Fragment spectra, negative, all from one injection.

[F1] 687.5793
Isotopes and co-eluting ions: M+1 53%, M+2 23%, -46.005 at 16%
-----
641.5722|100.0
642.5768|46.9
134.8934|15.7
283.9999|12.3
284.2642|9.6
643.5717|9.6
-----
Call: Likely inorganic or metal-containing ion. Confidence 0.80. RT 629 s.

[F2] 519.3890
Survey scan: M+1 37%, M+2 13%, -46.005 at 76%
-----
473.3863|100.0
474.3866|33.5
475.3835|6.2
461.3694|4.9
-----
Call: The ion is C28H55O8-. This scan alone may not settle the call. Confidence 0.96. RT 629 s.
Peaks:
m/z 473.3863 C27H53O6-

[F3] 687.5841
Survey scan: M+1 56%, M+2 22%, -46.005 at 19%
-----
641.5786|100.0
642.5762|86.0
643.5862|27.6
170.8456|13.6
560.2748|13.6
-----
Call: Likely inorganic or metal-containing ion. Confidence 0.80. RT 634 s.

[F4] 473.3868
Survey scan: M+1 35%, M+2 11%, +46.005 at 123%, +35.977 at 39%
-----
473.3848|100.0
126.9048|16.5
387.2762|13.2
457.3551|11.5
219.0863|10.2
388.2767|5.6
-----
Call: The ion is C27H53O6-. This scan alone may not settle the call. RT 634 s.

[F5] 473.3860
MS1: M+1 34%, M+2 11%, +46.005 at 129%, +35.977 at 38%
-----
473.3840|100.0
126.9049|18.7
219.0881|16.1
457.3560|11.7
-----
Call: Ion formula probably C27H53O6-. This ion alone may not settle the call. RT 630 s.

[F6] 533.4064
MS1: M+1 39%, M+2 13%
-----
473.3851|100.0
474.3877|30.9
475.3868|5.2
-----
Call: Ion formula probably C29H57O8-. This ion alone may not settle the call. Confidence 0.56. RT 629 s.
Peaks:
m/z 473.3851 C27H53O6-

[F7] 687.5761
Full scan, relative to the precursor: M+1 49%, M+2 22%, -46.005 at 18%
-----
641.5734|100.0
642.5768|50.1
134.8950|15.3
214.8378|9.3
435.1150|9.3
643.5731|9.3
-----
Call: Likely inorganic or metal-containing ion. Confidence 0.80. RT 632 s.

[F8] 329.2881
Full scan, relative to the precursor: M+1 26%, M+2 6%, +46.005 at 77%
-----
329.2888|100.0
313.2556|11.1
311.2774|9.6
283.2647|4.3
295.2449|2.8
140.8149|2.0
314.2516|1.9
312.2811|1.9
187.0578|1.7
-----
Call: Ion formula probably C20H41OS-. This scan alone may not settle the call. RT 629 s.

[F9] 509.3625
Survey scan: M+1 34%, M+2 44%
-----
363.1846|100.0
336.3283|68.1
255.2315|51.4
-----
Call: Ion formula probably C33H49O4-. This scan alone may not settle the call. Some main peaks are unassigned, so the spectrum may be mixed. RT 631 s.

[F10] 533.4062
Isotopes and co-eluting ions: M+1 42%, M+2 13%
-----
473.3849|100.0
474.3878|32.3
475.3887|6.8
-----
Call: Ion formula probably C29H57O8-. This ion alone may not settle the call. Confidence 0.68. RT 630 s.
Peaks:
m/z 473.3849 C27H53O6-

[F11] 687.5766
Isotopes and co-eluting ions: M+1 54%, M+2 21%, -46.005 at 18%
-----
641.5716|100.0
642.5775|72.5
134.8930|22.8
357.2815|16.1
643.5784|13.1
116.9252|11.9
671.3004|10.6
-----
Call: Likely inorganic or metal-containing ion. Confidence 0.80. RT 630 s.

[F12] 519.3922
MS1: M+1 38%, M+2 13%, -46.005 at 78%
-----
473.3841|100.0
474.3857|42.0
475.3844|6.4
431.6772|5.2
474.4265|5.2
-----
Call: The ion is C28H55O8-. This scan alone may not settle the call. Confidence 0.96. RT 630 s.
Peaks:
m/z 473.3841 C27H53O6-

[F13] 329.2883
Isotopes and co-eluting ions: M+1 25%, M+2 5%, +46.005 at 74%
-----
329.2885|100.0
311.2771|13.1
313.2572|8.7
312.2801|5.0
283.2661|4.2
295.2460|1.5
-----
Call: Ion formula probably C20H41OS-. This scan alone may not settle the call. Confidence 0.70. RT 631 s.
Peaks:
m/z 329.2885 C20H41OS- (precursor)
m/z 313.2572 C19H37OS-
m/z 311.2771 C20H39S-
m/z 295.2460 C19H35S-

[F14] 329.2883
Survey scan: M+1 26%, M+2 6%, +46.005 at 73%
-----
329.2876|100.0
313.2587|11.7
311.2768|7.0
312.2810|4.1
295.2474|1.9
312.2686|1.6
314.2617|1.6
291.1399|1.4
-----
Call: Ion formula probably C19H38NO3-. The selected precursor is its M+1 isotope peak. RT 634 s.

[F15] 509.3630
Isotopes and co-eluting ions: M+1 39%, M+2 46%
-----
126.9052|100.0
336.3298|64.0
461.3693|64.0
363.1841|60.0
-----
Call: Ion formula probably C33H49O4-. This scan alone may not settle the call. Some main peaks are unassigned, so the spectrum may be mixed. RT 629 s.

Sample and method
Species: Asparagopsis taxiformis
Mass spectrometer: Bruker timsTOF
Sample metadata: material: gametophyte thalli; sampling year: 2023; time: Spring; temp: 21; chromatography: Reversed phase; Phenomenex Kinetex C18 (50 x 2.1mm,1.7um)
Project: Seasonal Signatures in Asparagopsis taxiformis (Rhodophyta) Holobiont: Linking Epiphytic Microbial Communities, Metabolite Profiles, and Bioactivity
